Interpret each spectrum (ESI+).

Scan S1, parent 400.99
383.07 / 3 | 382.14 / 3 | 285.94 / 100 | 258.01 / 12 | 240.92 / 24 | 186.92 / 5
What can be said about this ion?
Reads as inorganic or metal-containing ion. RT 335 s.

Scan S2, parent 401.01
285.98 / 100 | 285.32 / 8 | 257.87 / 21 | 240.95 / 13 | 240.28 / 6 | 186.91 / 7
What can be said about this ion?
Reads as inorganic or metal-containing ion. RT 337 s.

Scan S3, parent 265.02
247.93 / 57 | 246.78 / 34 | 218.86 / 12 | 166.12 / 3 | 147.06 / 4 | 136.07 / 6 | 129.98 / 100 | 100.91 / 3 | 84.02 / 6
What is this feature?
Reads as inorganic or metal-containing ion. RT 369 s.

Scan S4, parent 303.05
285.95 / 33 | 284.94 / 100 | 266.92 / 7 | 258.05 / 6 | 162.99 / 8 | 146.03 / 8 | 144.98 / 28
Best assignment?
Reads as inorganic or metal-containing ion. RT 465 s.

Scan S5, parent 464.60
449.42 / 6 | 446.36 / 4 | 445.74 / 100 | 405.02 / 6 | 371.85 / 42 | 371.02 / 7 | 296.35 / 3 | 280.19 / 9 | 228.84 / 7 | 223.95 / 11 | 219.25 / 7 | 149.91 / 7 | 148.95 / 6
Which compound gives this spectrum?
Reads as inorganic or metal-containing ion. RT 479 s.

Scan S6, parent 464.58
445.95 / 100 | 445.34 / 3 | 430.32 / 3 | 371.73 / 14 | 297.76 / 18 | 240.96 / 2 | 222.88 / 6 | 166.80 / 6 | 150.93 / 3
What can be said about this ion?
Reads as inorganic or metal-containing ion. RT 507 s.

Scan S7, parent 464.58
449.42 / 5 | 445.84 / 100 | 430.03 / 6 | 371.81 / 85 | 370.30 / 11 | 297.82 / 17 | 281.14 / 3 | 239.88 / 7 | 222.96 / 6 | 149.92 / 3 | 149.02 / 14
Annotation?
Reads as inorganic or metal-containing ion. RT 508 s.

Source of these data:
Organism: Streptomyces sp.
Acquired on: LCQ Fleet
Material: supernatant
Medium: M8
Time: 72 h
Strain: ID38640
Project: Streptomyces sp. ID38640 with associated metabolites
Repository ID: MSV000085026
